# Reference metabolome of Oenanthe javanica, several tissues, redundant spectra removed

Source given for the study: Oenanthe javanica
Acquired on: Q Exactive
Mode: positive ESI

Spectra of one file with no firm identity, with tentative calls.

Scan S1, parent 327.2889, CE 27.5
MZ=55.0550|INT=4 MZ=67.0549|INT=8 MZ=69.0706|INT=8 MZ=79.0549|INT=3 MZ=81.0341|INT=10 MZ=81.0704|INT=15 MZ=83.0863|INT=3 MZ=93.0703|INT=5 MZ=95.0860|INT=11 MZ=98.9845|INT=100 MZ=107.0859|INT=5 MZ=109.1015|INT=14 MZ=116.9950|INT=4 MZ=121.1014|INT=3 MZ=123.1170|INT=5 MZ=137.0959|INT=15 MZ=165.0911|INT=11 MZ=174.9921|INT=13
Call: C20H39O3+; most likely C20H38O3 as [M+H]+. No structure assigned. Much of the strong signal is not assigned to this ion.

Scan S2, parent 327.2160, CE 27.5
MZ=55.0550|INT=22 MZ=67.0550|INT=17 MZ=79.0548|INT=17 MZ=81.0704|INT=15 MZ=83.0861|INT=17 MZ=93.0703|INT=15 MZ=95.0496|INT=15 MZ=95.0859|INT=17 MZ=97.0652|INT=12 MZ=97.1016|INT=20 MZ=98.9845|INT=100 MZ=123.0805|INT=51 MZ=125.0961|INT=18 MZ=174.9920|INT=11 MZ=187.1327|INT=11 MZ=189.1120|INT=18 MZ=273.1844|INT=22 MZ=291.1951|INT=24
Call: C18H31O5+; most likely C18H30O5 as [M+H]+. No structure assigned.
Fragment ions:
- m/z 291.1951 C18H27O3+ (loss of 2 H2O)
- m/z 273.1844 C18H25O2+ (loss of 3 H2O)
- m/z 189.1120 C9H17O4+
- m/z 187.1327 C10H19O3+
- m/z 125.0961 C8H13O+
- m/z 123.0805 C8H11O+
- m/z 97.1016 C7H13+
- m/z 97.0652 C6H9O+
- m/z 95.0859 C7H11+
- m/z 95.0496 C6H7O+
- m/z 93.0703 C7H9+
- m/z 83.0861 C6H11+
- m/z 81.0704 C6H9+
- m/z 79.0548 C6H7+
- m/z 67.0550 C5H7+
- m/z 55.0550 C4H7+

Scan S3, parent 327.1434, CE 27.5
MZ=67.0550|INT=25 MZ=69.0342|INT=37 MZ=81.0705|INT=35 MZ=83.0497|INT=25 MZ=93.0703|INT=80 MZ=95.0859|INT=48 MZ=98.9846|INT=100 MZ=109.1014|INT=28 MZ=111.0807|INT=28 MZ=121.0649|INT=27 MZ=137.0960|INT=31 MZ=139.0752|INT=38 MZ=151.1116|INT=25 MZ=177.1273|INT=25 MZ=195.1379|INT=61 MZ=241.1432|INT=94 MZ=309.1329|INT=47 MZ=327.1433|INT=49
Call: Best ion formula, uncertain: C16H23O7+.
Fragment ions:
- m/z 327.1433 C16H23O7+ (precursor)
- m/z 309.1329 C16H21O6+ (loss of H2O)
- m/z 241.1432 C13H21O4+ (loss of C3H2O3)
- m/z 195.1379 C12H19O2+
- m/z 177.1273 C12H17O+
- m/z 151.1116 C10H15O+
- m/z 139.0752 C8H11O2+
- m/z 137.0960 C9H13O+
- m/z 121.0649 C8H9O+
- m/z 111.0807 C7H11O+
- m/z 109.1014 C8H13+
- m/z 95.0859 C7H11+
- m/z 93.0703 C7H9+
- m/z 83.0497 C5H7O+
- m/z 81.0705 C6H9+
- m/z 69.0342 C4H5O+
- m/z 67.0550 C5H7+

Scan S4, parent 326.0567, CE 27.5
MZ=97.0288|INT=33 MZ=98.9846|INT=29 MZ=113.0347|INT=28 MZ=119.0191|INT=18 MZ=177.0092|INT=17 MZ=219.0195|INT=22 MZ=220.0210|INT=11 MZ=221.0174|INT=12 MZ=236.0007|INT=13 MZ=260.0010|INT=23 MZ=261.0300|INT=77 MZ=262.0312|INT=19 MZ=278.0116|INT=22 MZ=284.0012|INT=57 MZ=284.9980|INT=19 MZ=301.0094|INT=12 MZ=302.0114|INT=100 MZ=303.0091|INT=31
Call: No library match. Formula: undetermined. Fragments with one fitting formula: 113.0347 C4H5N2O2+, 97.0288 C5H5O2+.

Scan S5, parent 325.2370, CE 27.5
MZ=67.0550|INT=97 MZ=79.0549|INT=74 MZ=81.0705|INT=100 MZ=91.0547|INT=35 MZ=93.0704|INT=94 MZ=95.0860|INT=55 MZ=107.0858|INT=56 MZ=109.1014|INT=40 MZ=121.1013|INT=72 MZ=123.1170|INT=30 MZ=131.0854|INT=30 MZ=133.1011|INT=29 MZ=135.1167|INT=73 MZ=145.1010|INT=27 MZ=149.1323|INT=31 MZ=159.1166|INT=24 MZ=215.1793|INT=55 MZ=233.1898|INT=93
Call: Likely the lipid MG 16:3 (C19H32O4, [M+H]+).
Fragment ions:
- m/z 233.1898 C16H25O+ (loss of C3H8O3)
- m/z 215.1793 C16H23+
- m/z 159.1166 C12H15+
- m/z 149.1323 C11H17+
- m/z 145.1010 C11H13+
- m/z 135.1167 C10H15+
- m/z 133.1011 C10H13+
- m/z 131.0854 C10H11+
- m/z 123.1170 C9H15+
- m/z 121.1013 C9H13+
- m/z 109.1014 C8H13+
- m/z 107.0858 C8H11+
- m/z 95.0860 C7H11+
- m/z 93.0704 C7H9+
- m/z 91.0547 C7H7+
- m/z 81.0705 C6H9+
- m/z 79.0549 C6H7+
- m/z 67.0550 C5H7+

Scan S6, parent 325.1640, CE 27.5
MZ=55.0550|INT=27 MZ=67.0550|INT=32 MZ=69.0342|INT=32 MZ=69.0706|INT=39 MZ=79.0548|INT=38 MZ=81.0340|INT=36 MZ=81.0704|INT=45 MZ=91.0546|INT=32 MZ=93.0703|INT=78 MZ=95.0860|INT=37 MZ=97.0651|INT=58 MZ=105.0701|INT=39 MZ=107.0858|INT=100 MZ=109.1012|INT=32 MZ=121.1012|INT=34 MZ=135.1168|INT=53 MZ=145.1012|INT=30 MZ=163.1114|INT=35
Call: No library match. Candidate ion formulas, none certain: C17H25O6+ 0.89. Top candidate: [M+H]+ of C17H24O6. Under C17H25O6+: fragments: 163.1114 C11H15O+, 145.1012 C11H13+, 135.1168 C10H15+, 121.1012 C9H13+, 109.1012 C8H13+, 107.0858 C8H11+, 105.0701 C8H9+, 97.0651 C6H9O+, 95.0860 C7H11+, 93.0703 C7H9+, 91.0546 C7H7+, 81.0704 C6H9+, 81.0340 C5H5O+, 79.0548 C6H7+, 69.0706 C5H9+, 69.0342 C4H5O+, 67.0550 C5H7+, 55.0550 C4H7+. Precursor loses C6H10O5 to 163.1114, C6H12O6 to 145.1012.

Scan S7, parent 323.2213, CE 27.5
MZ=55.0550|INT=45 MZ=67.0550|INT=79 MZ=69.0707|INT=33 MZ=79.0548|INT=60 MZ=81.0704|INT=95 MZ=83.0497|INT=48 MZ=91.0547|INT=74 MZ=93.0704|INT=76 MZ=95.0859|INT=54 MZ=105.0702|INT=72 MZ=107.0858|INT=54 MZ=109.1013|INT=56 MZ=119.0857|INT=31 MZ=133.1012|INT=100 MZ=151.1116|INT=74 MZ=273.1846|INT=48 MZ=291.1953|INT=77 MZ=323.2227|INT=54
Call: A weak lead: FA 18:4;O2 methyl ester, C19H30O4, [M+H]+.
Fragment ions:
- m/z 323.2227 C19H31O4+ (precursor)
- m/z 291.1953 C18H27O3+ (loss of CH4O)
- m/z 273.1846 C18H25O2+ (loss of CH6O2)
- m/z 151.1116 C10H15O+
- m/z 133.1012 C10H13+
- m/z 119.0857 C9H11+
- m/z 109.1013 C8H13+
- m/z 107.0858 C8H11+
- m/z 105.0702 C8H9+
- m/z 95.0859 C7H11+
- m/z 93.0704 C7H9+
- m/z 91.0547 C7H7+
- m/z 83.0497 C5H7O+
- m/z 81.0704 C6H9+
- m/z 79.0548 C6H7+
- m/z 69.0707 C5H9+
- m/z 67.0550 C5H7+
- m/z 55.0550 C4H7+

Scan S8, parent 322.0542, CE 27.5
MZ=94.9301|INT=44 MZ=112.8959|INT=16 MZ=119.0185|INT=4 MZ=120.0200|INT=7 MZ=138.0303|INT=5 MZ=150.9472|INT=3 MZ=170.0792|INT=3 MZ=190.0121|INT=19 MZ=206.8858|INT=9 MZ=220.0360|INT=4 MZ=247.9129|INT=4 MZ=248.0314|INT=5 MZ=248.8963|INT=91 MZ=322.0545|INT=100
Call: Likely inorganic or metal-containing ion.

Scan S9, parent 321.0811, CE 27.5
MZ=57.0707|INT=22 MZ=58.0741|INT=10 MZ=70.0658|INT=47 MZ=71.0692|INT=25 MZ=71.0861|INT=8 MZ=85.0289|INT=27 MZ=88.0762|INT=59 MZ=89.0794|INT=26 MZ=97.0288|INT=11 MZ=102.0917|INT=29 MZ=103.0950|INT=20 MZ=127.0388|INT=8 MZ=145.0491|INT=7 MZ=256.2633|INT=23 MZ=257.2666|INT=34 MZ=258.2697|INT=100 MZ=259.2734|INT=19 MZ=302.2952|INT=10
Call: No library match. Formula: undetermined. Fragments with one fitting formula: 127.0388 C6H7O3+, 102.0917 C5H12NO+, 97.0288 C5H5O2+, 88.0762 C4H10NO+, 85.0289 C4H5O2+, 71.0861 C5H11+.

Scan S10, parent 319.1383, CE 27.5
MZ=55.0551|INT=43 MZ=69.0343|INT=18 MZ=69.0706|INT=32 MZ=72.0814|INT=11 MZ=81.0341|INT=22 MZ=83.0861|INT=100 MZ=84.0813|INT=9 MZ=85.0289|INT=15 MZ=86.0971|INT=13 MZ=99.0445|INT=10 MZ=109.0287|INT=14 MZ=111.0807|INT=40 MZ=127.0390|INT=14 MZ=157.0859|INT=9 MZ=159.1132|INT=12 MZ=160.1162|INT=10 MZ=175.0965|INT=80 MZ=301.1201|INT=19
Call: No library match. Formula: undetermined. Fragments with one fitting formula: 159.1132 C7H15N2O2+, 157.0859 C8H13O3+, 127.0390 C6H7O3+, 111.0807 C7H11O+, 109.0287 C6H5O2+, 99.0445 C5H7O2+, 85.0289 C4H5O2+, 84.0813 C5H10N+, 83.0861 C6H11+, 81.0341 C5H5O+.

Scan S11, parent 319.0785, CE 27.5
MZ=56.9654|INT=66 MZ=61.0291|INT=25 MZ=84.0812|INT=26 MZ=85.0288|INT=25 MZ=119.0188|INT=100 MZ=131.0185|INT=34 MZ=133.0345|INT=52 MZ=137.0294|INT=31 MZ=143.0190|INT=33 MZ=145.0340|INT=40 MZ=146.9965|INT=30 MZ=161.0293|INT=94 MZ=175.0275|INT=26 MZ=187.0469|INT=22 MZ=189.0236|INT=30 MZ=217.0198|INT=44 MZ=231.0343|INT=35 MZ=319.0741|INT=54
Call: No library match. Formula: undetermined. Fragments with one fitting formula: 85.0288 C4H5O2+, 84.0812 C5H10N+. Possible markers: 84.0812 (lysine or pipecolate immonium).

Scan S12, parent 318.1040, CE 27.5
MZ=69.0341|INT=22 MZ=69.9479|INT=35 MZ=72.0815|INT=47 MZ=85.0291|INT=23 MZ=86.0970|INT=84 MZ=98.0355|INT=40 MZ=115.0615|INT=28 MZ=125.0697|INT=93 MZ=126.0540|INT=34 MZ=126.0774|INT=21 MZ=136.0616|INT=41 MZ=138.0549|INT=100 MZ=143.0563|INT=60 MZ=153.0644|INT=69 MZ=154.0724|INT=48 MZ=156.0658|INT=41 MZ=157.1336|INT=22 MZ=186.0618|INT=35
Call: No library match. Candidate ion formulas, none certain: C10H16N5O7+ 0.38. Precursor loses C5H8O4 to 186.0618. Fragments with one fitting formula: 136.0616 C5H6N5+, 98.0355 C3H4N3O+, 86.0970 C5H12N+. Possible markers: 136.0616 (protonated adenine), 86.0970 (leucine or isoleucine immonium).

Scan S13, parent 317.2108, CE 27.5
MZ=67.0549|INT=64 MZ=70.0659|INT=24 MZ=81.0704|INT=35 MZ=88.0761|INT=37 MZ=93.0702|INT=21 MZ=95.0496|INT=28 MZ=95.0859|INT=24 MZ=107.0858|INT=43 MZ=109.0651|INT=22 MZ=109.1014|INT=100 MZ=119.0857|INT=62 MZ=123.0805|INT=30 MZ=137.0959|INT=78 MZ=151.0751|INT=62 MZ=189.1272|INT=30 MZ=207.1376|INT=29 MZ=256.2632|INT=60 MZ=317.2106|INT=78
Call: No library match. Formula: undetermined. Fragments with one fitting formula: 137.0959 C9H13O+, 123.0805 C8H11O+, 119.0857 C9H11+, 109.1014 C8H13+, 109.0651 C7H9O+, 107.0858 C8H11+, 95.0859 C7H11+, 95.0496 C6H7O+, 93.0702 C7H9+, 88.0761 C4H10NO+, 81.0704 C6H9+.

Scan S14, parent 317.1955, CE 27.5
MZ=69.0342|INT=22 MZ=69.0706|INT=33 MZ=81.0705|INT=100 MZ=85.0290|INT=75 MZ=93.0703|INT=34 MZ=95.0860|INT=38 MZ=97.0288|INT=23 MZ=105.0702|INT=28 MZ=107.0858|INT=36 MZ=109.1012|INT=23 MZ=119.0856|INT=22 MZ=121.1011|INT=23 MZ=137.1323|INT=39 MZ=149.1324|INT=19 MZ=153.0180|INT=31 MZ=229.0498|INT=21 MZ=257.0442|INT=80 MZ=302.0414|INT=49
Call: C16H29O6+; most likely C16H28O6 as [M+H]+. No structure assigned.
Fragment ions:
- m/z 153.0180 C7H5O4+
- m/z 149.1324 C11H17+
- m/z 137.1323 C10H17+
- m/z 121.1011 C9H13+
- m/z 119.0856 C9H11+
- m/z 109.1012 C8H13+
- m/z 107.0858 C8H11+
- m/z 105.0702 C8H9+
- m/z 97.0288 C5H5O2+
- m/z 95.0860 C7H11+
- m/z 93.0703 C7H9+
- m/z 85.0290 C4H5O2+
- m/z 81.0705 C6H9+
- m/z 69.0706 C5H9+
- m/z 69.0342 C4H5O+

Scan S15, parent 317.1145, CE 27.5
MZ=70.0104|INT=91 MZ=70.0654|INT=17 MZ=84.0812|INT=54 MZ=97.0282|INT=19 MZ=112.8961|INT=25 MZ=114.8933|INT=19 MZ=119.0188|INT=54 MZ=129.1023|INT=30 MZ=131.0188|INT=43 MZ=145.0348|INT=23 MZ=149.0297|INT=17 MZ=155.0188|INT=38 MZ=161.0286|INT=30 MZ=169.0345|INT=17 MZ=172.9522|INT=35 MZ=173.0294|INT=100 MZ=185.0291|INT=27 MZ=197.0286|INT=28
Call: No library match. Formula: undetermined. Fragments with one fitting formula: 129.1023 C6H13N2O+, 97.0282 C5H5O2+, 84.0812 C5H10N+, 70.0654 C4H8N+. Possible markers: 84.0812 (lysine or pipecolate immonium), 70.0654 (proline immonium).

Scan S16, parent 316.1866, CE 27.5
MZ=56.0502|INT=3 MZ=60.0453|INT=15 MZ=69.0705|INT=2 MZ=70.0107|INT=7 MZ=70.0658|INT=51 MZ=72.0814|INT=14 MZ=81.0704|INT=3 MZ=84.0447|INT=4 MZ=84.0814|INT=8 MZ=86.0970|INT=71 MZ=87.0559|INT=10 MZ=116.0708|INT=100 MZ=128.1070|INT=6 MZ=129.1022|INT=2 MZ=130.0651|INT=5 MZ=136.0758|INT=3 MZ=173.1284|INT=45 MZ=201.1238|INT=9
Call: Tentatively Ser-Leu-Pro, CC(C)CC(NC(=O)C(N)CO)C(=O)N1CCCC1C(=O)O or a related isomer (C14H25N3O5, [M+H]+). Class: Carboxylic acids and derivatives.
Fragment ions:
- m/z 201.1238 C9H17N2O3+
- m/z 173.1284 C8H17N2O2+
- m/z 130.0651 C9H8N+
- m/z 128.1070 C7H14NO+
- m/z 116.0708 C5H10NO2+
- m/z 87.0559 C3H7N2O+
- m/z 86.0970 C5H12N+
- m/z 84.0814 C5H10N+
- m/z 84.0447 C4H6NO+
- m/z 72.0814 C4H10N+
- m/z 70.0658 C4H8N+
- m/z 60.0453 C2H6NO+
Chance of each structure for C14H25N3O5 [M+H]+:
- Ser-Ile-Pro, CCC(C)C(NC(=O)C(N)CO)C(=O)N1CCCC1C(=O)O, p=17%
- Ser-Leu-Pro, CC(C)CC(NC(=O)C(N)CO)C(=O)N1CCCC1C(=O)O, p=5%
- Ile-Ser-Pro, CCC(C)C(N)C(=O)NC(CO)C(=O)N1CCCC1C(=O)O, p=5%
- other, p=73%

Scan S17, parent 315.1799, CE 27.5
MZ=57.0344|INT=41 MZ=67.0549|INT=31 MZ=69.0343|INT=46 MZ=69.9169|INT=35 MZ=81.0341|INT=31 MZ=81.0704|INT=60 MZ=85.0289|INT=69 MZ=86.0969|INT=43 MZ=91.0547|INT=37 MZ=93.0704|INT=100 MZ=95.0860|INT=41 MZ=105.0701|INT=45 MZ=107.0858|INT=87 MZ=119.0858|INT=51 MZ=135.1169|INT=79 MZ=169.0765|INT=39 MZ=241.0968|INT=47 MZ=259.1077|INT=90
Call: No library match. Formula: undetermined. Precursor loses C6H12O6 to 135.1169. Fragments with one fitting formula: 135.1169 C10H15+, 119.0858 C9H11+, 107.0858 C8H11+, 105.0701 C8H9+, 95.0860 C7H11+, 93.0704 C7H9+, 91.0547 C7H7+, 86.0969 C5H12N+, 85.0289 C4H5O2+, 81.0704 C6H9+, 81.0341 C5H5O+. Possible markers: 91.0547 (benzyl or tropylium), 86.0969 (leucine or isoleucine immonium).

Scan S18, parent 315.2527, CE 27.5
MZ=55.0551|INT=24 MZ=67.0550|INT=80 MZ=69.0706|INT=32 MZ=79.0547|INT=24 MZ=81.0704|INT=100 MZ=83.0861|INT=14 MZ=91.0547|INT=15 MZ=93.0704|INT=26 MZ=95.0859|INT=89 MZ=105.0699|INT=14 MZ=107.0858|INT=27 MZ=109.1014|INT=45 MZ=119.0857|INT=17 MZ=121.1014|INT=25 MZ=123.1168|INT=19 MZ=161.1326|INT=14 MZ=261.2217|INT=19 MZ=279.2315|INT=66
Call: A weak lead: FA 18:1;O2, C18H34O4, [M+H]+.
Fragment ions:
- m/z 279.2315 C18H31O2+ (loss of 2 H2O)
- m/z 261.2217 C18H29O+ (loss of 3 H2O)
- m/z 161.1326 C12H17+
- m/z 123.1168 C9H15+
- m/z 121.1014 C9H13+
- m/z 119.0857 C9H11+
- m/z 109.1014 C8H13+
- m/z 107.0858 C8H11+
- m/z 105.0699 C8H9+
- m/z 95.0859 C7H11+
- m/z 93.0704 C7H9+
- m/z 91.0547 C7H7+
- m/z 83.0861 C6H11+
- m/z 81.0704 C6H9+
- m/z 79.0547 C6H7+
- m/z 69.0706 C5H9+
- m/z 67.0550 C5H7+
- m/z 55.0551 C4H7+

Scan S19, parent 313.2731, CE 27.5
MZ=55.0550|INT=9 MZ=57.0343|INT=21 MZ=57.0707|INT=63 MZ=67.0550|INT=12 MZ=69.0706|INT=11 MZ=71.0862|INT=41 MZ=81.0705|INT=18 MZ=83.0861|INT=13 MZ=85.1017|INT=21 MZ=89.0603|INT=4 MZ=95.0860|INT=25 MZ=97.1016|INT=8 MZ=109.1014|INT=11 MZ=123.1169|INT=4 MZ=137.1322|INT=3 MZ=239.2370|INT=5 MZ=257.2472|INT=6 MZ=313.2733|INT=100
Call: A weak lead: MG 16:0, C19H38O4, [M+H-H2O]+.
Fragment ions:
- m/z 313.2733 C19H37O3+ (precursor)
- m/z 257.2472 C16H33O2+ (loss of C3H4O)
- m/z 239.2370 C16H31O+ (loss of C3H6O2)
- m/z 137.1322 C10H17+
- m/z 123.1169 C9H15+
- m/z 109.1014 C8H13+
- m/z 97.1016 C7H13+
- m/z 95.0860 C7H11+
- m/z 85.1017 C6H13+
- m/z 83.0861 C6H11+
- m/z 81.0705 C6H9+
- m/z 71.0862 C5H11+
- m/z 69.0706 C5H9+
- m/z 67.0550 C5H7+
- m/z 57.0707 C4H9+
- m/z 57.0343 C3H5O+
- m/z 55.0550 C4H7+

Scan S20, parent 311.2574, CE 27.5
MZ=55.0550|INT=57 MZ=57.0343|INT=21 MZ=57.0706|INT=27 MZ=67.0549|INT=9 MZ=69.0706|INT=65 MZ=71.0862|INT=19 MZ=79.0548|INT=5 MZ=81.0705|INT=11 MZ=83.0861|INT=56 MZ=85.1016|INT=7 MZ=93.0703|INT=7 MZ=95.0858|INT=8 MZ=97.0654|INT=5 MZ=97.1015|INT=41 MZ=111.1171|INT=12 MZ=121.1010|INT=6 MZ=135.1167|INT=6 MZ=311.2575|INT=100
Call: A weak lead: MG 16:1, C19H36O4, [M+H-H2O]+.
Fragment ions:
- m/z 311.2575 C19H35O3+ (precursor)
- m/z 135.1167 C10H15+
- m/z 121.1010 C9H13+
- m/z 111.1171 C8H15+
- m/z 97.1015 C7H13+
- m/z 97.0654 C6H9O+
- m/z 95.0858 C7H11+
- m/z 93.0703 C7H9+
- m/z 85.1016 C6H13+
- m/z 83.0861 C6H11+
- m/z 81.0705 C6H9+
- m/z 79.0548 C6H7+
- m/z 71.0862 C5H11+
- m/z 69.0706 C5H9+
- m/z 67.0549 C5H7+
- m/z 57.0706 C4H9+
- m/z 57.0343 C3H5O+
- m/z 55.0550 C4H7+

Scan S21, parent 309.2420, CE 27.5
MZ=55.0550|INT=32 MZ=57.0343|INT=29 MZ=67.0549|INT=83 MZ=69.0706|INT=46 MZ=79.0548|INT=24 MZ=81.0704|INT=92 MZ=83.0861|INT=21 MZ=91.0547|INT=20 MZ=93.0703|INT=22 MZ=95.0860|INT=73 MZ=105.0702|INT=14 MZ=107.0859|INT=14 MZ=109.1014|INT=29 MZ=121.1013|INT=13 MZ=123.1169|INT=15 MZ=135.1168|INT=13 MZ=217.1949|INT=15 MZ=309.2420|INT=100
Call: A weak lead: MG 16:2, C19H34O4, [M+H-H2O]+.
Fragment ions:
- m/z 309.2420 C19H33O3+ (precursor)
- m/z 217.1949 C16H25+ (loss of C3H8O3)
- m/z 135.1168 C10H15+
- m/z 123.1169 C9H15+
- m/z 121.1013 C9H13+
- m/z 109.1014 C8H13+
- m/z 107.0859 C8H11+
- m/z 105.0702 C8H9+
- m/z 95.0860 C7H11+
- m/z 93.0703 C7H9+
- m/z 91.0547 C7H7+
- m/z 83.0861 C6H11+
- m/z 81.0704 C6H9+
- m/z 79.0548 C6H7+
- m/z 69.0706 C5H9+
- m/z 67.0549 C5H7+
- m/z 57.0343 C3H5O+
- m/z 55.0550 C4H7+

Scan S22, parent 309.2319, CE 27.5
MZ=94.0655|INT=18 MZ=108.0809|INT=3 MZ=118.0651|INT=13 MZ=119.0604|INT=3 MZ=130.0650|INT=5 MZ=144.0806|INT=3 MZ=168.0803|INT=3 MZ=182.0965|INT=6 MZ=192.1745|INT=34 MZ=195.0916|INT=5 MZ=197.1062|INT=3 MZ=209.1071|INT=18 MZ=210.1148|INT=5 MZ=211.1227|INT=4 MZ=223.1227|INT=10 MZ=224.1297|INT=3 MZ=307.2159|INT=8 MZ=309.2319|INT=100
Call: Best ion formula, uncertain: C21H29N2+.
Fragment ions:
- m/z 309.2319 C21H29N2+ (precursor)
- m/z 223.1227 C15H15N2+ (loss of C6H14)
- m/z 211.1227 C14H15N2+ (loss of C7H14)
- m/z 210.1148 C14H14N2+•
- m/z 209.1071 C14H13N2+
- m/z 195.0916 C13H11N2+
- m/z 192.1745 C13H22N+
- m/z 182.0965 C13H12N+
- m/z 168.0803 C12H10N+
- m/z 144.0806 C10H10N+
- m/z 130.0650 C9H8N+
- m/z 119.0604 C7H7N2+
- m/z 118.0651 C8H8N+
- m/z 108.0809 C7H10N+
- m/z 94.0655 C6H8N+
Chance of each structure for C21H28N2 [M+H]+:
- 6-hexyl-2-(4-methylphenyl)-5,6,7,8-tetrahydroquinazoline, CCCCCCC1CCc2nc(-c3ccc(C)cc3)ncc2C1, p=14%
- other, p=86%

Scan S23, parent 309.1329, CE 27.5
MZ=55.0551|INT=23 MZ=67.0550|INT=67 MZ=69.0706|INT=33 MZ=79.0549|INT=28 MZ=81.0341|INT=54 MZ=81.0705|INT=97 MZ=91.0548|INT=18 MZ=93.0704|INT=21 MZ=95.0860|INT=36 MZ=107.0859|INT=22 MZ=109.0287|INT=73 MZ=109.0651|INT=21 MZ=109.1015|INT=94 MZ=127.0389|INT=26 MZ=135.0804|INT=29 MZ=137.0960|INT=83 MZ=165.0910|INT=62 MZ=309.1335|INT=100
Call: C16H21O6+; most likely C16H20O6 as [M+H]+. No structure assigned.
Fragment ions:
- m/z 309.1335 C16H21O6+ (precursor)
- m/z 165.0910 C10H13O2+
- m/z 137.0960 C9H13O+
- m/z 135.0804 C9H11O+
- m/z 127.0389 C6H7O3+
- m/z 109.1015 C8H13+
- m/z 109.0651 C7H9O+
- m/z 109.0287 C6H5O2+
- m/z 107.0859 C8H11+
- m/z 95.0860 C7H11+
- m/z 93.0704 C7H9+
- m/z 91.0548 C7H7+
- m/z 81.0705 C6H9+
- m/z 81.0341 C5H5O+
- m/z 79.0549 C6H7+
- m/z 69.0706 C5H9+
- m/z 67.0550 C5H7+
- m/z 55.0551 C4H7+

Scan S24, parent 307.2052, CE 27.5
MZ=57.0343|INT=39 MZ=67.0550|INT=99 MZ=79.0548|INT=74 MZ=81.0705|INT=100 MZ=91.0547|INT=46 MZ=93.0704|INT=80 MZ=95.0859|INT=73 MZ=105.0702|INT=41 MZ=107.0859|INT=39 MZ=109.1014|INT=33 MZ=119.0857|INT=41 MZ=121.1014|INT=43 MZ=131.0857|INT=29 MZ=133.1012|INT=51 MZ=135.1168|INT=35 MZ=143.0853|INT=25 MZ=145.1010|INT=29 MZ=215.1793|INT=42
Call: Best ion formula, uncertain: C22H27O+.
Fragment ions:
- m/z 215.1793 C16H23+ (loss of C6H4O)
- m/z 145.1010 C11H13+
- m/z 143.0853 C11H11+
- m/z 135.1168 C10H15+
- m/z 133.1012 C10H13+
- m/z 131.0857 C10H11+
- m/z 121.1014 C9H13+
- m/z 119.0857 C9H11+
- m/z 109.1014 C8H13+
- m/z 107.0859 C8H11+
- m/z 105.0702 C8H9+
- m/z 95.0859 C7H11+
- m/z 93.0704 C7H9+
- m/z 91.0547 C7H7+
- m/z 81.0705 C6H9+
- m/z 79.0548 C6H7+
- m/z 67.0550 C5H7+
- m/z 57.0343 C3H5O+

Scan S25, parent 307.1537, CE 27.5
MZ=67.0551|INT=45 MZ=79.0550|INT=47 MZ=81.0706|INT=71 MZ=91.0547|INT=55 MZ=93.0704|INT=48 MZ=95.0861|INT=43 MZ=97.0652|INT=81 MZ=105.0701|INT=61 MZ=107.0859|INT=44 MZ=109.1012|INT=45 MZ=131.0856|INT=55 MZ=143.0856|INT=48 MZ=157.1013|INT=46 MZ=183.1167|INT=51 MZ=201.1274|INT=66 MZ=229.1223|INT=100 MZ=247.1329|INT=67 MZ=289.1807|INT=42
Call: Tentatively C=C1CCC(OC(C)=O)C2(C)CC3(O)OC(=O)C(C)=C3CC12 or a related isomer (C17H22O5, [M+H]+). Class: Prenol lipids.
Fragment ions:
- m/z 247.1329 C15H19O3+ (loss of C2H4O2)
- m/z 229.1223 C15H17O2+ (loss of C2H6O3)
- m/z 201.1274 C14H17O+
- m/z 183.1167 C14H15+
- m/z 157.1013 C12H13+
- m/z 143.0856 C11H11+
- m/z 131.0856 C10H11+
- m/z 109.1012 C8H13+
- m/z 107.0859 C8H11+
- m/z 105.0701 C8H9+
- m/z 97.0652 C6H9O+
- m/z 95.0861 C7H11+
- m/z 93.0704 C7H9+
- m/z 91.0547 C7H7+
- m/z 81.0706 C6H9+
- m/z 79.0550 C6H7+
- m/z 67.0551 C5H7+
Chance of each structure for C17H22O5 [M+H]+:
- C=C1CCC(OC(C)=O)C2(C)CC3(O)OC(=O)C(C)=C3CC12, p=29%
- other, p=71%
